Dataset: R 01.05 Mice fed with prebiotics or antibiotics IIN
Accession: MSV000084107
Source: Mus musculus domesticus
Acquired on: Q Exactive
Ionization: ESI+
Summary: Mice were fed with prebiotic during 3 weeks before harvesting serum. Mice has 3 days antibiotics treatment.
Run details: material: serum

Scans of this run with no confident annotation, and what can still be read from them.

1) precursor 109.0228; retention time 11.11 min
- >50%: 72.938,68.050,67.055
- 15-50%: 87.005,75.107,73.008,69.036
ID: Likely inorganic or metal-containing ion. A better scan would help confirm this.

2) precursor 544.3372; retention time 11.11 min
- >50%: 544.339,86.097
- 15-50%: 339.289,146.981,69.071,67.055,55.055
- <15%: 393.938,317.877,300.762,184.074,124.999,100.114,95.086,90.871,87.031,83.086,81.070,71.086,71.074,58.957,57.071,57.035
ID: Probably LPC 18:1 or its isomer PC O-18:1, C26H52NO7P, as [M+Na]+.
Assigned peaks: 55.055 C4H7+; 57.035 C3H5O+; 57.071 C4H9+; 67.055 C5H7+; 69.071 C5H9+; 71.086 C5H11+; 81.070 C6H9+; 83.086 C6H11+; 86.097 C5H12N+; 95.086 C7H11+; 146.981 C2H5NaO4P+; 339.289 C19H40NaO3+; 544.339 C26H52NNaO7P+ precursor

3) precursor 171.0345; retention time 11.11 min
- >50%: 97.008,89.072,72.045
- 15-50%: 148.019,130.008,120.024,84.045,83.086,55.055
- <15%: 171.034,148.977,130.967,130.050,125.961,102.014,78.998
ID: Small ions: 84.045 C4H6NO+, 55.055 C4H7+.

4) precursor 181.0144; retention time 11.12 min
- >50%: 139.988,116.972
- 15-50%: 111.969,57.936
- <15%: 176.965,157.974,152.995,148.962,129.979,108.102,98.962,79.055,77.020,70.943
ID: Likely inorganic or metal-containing ion.

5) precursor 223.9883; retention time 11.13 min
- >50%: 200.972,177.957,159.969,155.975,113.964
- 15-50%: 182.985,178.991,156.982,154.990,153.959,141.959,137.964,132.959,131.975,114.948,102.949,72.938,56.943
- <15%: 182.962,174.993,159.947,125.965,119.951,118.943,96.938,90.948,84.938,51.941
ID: Likely inorganic or metal-containing ion.

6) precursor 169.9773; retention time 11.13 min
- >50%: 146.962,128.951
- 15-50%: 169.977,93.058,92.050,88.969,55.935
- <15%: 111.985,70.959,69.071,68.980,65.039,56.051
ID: Likely inorganic or metal-containing ion.

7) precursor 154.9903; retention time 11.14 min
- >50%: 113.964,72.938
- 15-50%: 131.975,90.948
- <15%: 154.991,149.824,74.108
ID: Likely inorganic or metal-containing ion.

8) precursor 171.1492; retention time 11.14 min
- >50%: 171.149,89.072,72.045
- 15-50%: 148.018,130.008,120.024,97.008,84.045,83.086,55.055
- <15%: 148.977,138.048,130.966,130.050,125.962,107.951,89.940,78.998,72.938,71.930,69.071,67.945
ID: Ion C9H19N2O+, likely [M+H]+ of C9H18N2O; structure open.
Assigned peaks: 55.055 C4H7+; 72.045 C3H6NO+ (loss of C6H13N); 83.086 C6H11+ (loss of C3H8N2O); 84.045 C4H6NO+ (loss of C5H13N); 89.072 C3H9N2O+ (loss of C6H10); 171.149 C9H19N2O+ precursor
Structure candidates for C9H18N2O [M+H]+, most likely first: 3-Cyclohexyl-1,1-dimethylurea, CN(C)C(=O)NC1CCCCC1 0.43; not listed 0.57
